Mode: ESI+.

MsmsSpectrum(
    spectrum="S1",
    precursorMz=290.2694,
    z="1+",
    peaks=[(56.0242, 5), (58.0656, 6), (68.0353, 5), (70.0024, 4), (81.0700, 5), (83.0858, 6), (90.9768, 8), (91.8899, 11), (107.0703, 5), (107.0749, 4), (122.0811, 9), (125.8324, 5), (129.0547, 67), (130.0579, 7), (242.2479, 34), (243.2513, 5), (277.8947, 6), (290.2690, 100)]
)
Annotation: Ion formula probably C16H36NO3+. Observed at 4.1 min.

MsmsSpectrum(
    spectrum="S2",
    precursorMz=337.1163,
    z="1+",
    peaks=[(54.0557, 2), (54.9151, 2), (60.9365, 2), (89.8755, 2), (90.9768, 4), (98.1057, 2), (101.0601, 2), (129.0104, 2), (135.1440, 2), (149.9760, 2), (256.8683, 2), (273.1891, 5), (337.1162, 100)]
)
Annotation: Ion formula probably C17H18N2NaO4+. Another ion of the same compound would help confirm this. Observed at 4.1 min.

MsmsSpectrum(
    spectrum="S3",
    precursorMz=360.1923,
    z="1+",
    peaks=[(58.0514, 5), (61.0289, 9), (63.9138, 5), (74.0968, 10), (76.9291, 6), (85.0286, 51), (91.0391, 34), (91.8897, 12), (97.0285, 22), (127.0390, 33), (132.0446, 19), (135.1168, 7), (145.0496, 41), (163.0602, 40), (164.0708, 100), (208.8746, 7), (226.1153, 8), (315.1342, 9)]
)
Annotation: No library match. Ranked ion formulas (unconfirmed): C19H26N3O4+, score 0.85. The first would be C19H25N3O4 as [M+H]+. Assuming C19H26N3O4+: main product ions: 315.1342 C17H19N2O4+, 164.0708 C9H10NO2+, 145.0496 C6H9O4+, 135.1168 C10H15+, 132.0446 C8H6NO+, 127.0390 C6H7O3+, 97.0285 C5H5O2+, 91.0391 C3H7O3+, 85.0286 C4H5O2+, 74.0968 C4H12N+, 61.0289 C2H5O2+. Observed at 4.1 min.

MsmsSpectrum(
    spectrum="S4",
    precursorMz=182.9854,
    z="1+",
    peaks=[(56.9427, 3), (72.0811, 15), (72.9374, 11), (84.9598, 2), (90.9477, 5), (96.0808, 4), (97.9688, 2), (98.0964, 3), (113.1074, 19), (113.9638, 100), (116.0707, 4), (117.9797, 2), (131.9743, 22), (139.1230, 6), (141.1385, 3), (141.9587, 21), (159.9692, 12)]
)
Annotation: Reads as inorganic or metal-containing ion. Observed at 3.9 min.

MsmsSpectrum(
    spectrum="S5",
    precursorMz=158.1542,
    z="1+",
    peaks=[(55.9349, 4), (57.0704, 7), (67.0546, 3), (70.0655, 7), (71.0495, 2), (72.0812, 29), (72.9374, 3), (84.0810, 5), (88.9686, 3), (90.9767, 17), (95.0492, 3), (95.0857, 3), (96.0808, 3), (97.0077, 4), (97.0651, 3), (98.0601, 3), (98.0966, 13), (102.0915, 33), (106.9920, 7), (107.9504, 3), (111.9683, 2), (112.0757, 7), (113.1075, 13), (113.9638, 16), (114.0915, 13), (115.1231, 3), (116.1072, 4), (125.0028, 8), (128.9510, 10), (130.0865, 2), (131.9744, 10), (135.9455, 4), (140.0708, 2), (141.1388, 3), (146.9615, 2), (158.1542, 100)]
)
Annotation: Ion C9H20NO+, likely [M+H]+ of C9H19NO; structure open. Observed at 4.0 min.
Peaks:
- 57.0704 C4H9+
- 67.0546 C5H7+ (C4H13NO lost)
- 70.0655 C4H8N+ (C5H12O lost)
- 71.0495 C4H7O+ (C5H13N lost)
- 72.0812 C4H10N+ (C5H10O lost)
- 84.0810 C5H10N+ (C4H10O lost)
- 95.0857 C7H11+ (C2H9NO lost)
- 96.0808 C6H10N+ (C3H10O lost)
- 98.0966 C6H12N+ (C3H8O lost)
- 102.0915 C5H12NO+ (C4H8 lost)
- 114.0915 C6H12NO+ (C3H8 lost)
- 116.1072 C6H14NO+ (C3H6 lost)
- 158.1542 C9H20NO+ (precursor)
Chance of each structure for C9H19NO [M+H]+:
- N-(2-methylpropyl)pentanamide, CCCCC(=O)NCC(C)C 0.11
- 3-methyl-N-(2-methylpropyl)butanamide, CC(C)CNC(=O)CC(C)C 0.08
- N,N-dibutylformamide, CCCCN(C=O)CCCC 0.04
- something else 0.77

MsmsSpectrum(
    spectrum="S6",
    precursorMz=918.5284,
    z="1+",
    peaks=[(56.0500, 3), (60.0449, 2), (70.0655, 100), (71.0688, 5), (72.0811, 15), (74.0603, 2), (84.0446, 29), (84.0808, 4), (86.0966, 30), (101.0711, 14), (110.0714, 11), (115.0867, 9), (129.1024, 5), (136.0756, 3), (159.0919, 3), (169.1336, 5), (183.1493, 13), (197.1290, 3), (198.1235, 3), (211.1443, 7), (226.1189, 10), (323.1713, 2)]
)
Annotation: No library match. No formula scored well. By mass alone: 115.0867 C5H11N2O+, 110.0714 C5H8N3+, 101.0711 C4H9N2O+, 86.0966 C5H12N+, 84.0446 C4H6NO+, 72.0811 C4H10N+, 70.0655 C4H8N+. Possible markers: 86.0966 (leucine or isoleucine immonium), 84.0446 (glutamate or glutamine fragment), 70.0655 (proline immonium). Observed at 4.1 min.

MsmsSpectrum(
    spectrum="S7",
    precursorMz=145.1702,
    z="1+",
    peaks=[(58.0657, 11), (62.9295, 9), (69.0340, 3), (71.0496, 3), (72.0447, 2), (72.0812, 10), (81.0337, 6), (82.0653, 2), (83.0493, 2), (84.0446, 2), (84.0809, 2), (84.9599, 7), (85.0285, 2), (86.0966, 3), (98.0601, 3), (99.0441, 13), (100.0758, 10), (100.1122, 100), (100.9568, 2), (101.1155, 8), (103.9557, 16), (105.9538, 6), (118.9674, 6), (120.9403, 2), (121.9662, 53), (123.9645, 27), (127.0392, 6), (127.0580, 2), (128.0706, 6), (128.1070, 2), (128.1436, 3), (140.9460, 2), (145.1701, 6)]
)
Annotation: Ion C8H21N2+, likely [M+H]+ of C8H20N2; structure open. Likely class: Organonitrogen compounds. Observed at 4.0 min.
Peaks:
- 58.0657 C3H8N+ (C5H13N lost)
- 72.0812 C4H10N+ (C4H11N lost)
- 100.1122 C6H14N+ (C2H7N lost)
- 145.1701 C8H21N2+ (precursor)
Chance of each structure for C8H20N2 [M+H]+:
- N,N'-diethylbutane-1,4-diamine, CCNCCCCNCC 0.32
- something else 0.68

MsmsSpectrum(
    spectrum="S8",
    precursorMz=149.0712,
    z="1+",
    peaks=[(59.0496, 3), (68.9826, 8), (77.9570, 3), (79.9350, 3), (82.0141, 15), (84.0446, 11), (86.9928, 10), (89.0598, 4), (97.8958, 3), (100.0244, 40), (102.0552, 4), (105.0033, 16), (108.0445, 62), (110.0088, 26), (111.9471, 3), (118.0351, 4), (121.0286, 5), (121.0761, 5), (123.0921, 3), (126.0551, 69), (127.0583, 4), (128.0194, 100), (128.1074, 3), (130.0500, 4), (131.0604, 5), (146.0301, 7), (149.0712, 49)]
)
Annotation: Ion formula probably C8H9N2O+. Some main peaks are unassigned, so the spectrum may be mixed. Observed at 4.0 min.

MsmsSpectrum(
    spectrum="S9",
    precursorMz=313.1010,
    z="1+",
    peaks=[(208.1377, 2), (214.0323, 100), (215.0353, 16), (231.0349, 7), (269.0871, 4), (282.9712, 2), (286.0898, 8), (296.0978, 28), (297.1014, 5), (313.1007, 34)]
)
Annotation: Ion formula probably C17H17N2O2S+. Observed at 3.9 min.
Peaks:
- 214.0323 C12H8NOS+ (C5H9NO lost)
- 286.0898 C16H16NO2S+ (HCN lost)
- 296.0978 C17H16N2OS+•
- 313.1007 C17H17N2O2S+ (precursor)

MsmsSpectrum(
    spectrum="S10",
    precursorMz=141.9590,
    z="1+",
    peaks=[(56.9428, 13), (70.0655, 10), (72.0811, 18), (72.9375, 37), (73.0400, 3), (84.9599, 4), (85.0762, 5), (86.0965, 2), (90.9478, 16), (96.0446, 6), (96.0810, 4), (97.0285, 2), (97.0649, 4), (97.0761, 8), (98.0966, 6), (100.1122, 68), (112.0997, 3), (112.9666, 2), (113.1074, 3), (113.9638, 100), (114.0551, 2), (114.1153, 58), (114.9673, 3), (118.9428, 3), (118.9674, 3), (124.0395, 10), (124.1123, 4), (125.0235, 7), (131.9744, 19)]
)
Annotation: Reads as inorganic or metal-containing ion. Observed at 3.9 min.

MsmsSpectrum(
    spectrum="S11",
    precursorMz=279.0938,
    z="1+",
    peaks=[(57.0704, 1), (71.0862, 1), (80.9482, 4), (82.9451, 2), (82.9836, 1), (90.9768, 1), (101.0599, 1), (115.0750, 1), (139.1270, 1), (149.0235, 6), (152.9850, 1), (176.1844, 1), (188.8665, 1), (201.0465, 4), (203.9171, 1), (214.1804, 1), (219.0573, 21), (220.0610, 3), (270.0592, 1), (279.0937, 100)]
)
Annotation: Ion formula probably C18H16OP+. Observed at 4.0 min.

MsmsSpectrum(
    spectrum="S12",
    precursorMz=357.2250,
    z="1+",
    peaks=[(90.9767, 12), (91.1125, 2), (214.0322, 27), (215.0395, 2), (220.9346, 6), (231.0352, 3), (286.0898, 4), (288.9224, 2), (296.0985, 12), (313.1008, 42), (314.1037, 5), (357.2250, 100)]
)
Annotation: Ion formula probably C17H34NaO6+. Another ion of the same compound would help confirm this. Observed at 3.9 min.

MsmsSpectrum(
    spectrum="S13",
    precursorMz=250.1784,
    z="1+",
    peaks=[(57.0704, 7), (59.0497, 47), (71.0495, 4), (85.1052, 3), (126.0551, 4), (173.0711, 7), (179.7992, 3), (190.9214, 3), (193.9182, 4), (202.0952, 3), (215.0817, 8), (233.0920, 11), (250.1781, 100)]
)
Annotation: Ion formula probably C13H25NNaO2+. Another ion of the same compound would help confirm this. Observed at 3.9 min.
Peaks:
- 57.0704 C4H9+
- 59.0497 C3H7O+
- 71.0495 C4H7O+
- 250.1781 C13H25NNaO2+ (precursor)

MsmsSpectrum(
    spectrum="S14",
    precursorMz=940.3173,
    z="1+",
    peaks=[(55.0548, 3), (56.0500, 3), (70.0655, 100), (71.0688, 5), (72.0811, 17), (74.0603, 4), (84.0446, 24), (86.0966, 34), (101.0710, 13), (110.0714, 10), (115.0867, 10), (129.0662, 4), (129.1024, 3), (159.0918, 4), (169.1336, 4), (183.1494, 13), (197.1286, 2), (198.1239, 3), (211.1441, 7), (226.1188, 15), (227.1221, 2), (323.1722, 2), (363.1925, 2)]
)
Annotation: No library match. No formula scored well. By mass alone: 115.0867 C5H11N2O+, 110.0714 C5H8N3+, 101.0710 C4H9N2O+, 86.0966 C5H12N+, 84.0446 C4H6NO+, 72.0811 C4H10N+, 70.0655 C4H8N+. Possible markers: 86.0966 (leucine or isoleucine immonium), 84.0446 (glutamate or glutamine fragment), 70.0655 (proline immonium). Observed at 3.9 min.

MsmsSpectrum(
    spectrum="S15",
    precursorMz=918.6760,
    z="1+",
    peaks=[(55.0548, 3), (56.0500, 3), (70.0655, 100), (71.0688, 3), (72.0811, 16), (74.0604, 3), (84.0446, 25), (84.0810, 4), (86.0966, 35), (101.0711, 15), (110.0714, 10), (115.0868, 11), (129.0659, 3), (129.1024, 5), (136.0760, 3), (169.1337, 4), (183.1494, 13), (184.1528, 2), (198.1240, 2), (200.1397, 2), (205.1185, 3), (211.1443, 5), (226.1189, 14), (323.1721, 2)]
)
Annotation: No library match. No formula scored well. By mass alone: 115.0868 C5H11N2O+, 110.0714 C5H8N3+, 101.0711 C4H9N2O+, 86.0966 C5H12N+, 84.0446 C4H6NO+, 72.0811 C4H10N+, 70.0655 C4H8N+. Possible markers: 86.0966 (leucine or isoleucine immonium), 84.0446 (glutamate or glutamine fragment), 70.0655 (proline immonium). Observed at 4.1 min.

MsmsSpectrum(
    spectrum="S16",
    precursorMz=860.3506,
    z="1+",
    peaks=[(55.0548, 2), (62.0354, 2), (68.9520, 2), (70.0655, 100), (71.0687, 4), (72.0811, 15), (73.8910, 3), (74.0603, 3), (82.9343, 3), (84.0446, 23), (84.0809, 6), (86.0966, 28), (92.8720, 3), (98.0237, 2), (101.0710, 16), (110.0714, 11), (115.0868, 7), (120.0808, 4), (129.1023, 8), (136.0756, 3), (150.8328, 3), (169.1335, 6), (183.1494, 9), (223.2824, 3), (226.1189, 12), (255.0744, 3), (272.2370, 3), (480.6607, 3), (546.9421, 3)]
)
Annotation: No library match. No formula scored well. By mass alone: 169.1335 C9H17N2O+, 129.1023 C6H13N2O+, 115.0868 C5H11N2O+, 110.0714 C5H8N3+, 101.0710 C4H9N2O+, 86.0966 C5H12N+, 84.0809 C5H10N+, 84.0446 C4H6NO+, 72.0811 C4H10N+, 70.0655 C4H8N+. Possible markers: 86.0966 (leucine or isoleucine immonium), 84.0446 (glutamate or glutamine fragment), 70.0655 (proline immonium). Observed at 4.0 min.

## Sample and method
Source: Homo sapiens
MS platform: Q Exactive
Sample metadata: material: human milk
